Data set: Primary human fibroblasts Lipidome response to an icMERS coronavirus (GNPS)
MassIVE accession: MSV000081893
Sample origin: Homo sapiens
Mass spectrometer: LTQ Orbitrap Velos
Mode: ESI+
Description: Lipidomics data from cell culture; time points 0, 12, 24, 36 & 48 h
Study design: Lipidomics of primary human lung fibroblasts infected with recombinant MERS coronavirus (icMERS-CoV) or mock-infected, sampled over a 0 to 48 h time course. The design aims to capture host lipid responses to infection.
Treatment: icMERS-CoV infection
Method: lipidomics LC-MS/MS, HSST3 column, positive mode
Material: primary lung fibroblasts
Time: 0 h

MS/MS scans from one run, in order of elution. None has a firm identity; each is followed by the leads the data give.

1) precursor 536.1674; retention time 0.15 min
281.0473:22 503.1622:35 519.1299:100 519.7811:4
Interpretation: Reads as siloxane background ion. This scan alone may not settle the call. (p = 0.93)

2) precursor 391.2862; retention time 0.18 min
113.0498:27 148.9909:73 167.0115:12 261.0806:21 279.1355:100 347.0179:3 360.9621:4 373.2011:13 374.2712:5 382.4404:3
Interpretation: Tentative composition C24H39O4+. This scan alone may not settle the call. Some main peaks are unassigned, so the spectrum may be mixed.

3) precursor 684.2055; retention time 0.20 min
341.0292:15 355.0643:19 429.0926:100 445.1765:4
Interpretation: Reads as siloxane background ion. This scan alone may not settle the call. (p = 0.93)

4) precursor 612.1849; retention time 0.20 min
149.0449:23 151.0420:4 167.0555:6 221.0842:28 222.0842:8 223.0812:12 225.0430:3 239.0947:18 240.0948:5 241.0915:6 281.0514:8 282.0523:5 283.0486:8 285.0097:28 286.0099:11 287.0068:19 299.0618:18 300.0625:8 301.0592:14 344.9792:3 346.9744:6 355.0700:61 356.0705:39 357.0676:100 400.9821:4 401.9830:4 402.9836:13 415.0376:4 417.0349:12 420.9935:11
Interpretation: Reads as siloxane background ion. This scan alone may not settle the call. (p = 0.92)

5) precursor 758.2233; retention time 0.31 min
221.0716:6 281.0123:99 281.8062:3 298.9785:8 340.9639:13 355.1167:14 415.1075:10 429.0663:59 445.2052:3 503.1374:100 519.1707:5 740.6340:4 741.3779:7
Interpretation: Reads as siloxane background ion. This scan alone may not settle the call. (p = 0.93)

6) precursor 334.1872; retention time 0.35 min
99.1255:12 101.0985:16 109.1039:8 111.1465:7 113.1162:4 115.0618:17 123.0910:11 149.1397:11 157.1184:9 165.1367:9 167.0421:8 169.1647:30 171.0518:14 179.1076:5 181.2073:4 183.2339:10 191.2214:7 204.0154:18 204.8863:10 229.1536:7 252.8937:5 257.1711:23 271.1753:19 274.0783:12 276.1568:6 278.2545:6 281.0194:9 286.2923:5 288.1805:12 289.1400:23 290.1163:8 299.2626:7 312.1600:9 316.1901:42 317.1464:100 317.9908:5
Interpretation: Precursor loses CH2O2 to 288.1805. Low-mass fragments fit 149.1397 C5H17N4O+, 123.0910 C7H11N2+.

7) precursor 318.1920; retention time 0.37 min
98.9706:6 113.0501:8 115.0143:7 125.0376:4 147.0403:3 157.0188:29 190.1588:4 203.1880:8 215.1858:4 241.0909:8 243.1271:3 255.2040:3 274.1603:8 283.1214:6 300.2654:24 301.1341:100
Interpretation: The ion is C15H28NO6+. This scan alone may not settle the call. Some main peaks are unassigned, so the spectrum may be mixed.

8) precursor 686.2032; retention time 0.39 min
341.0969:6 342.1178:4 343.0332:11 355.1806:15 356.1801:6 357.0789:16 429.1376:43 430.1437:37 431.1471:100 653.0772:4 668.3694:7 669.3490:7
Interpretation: Reads as siloxane background ion. This scan alone may not settle the call. (p = 0.93)
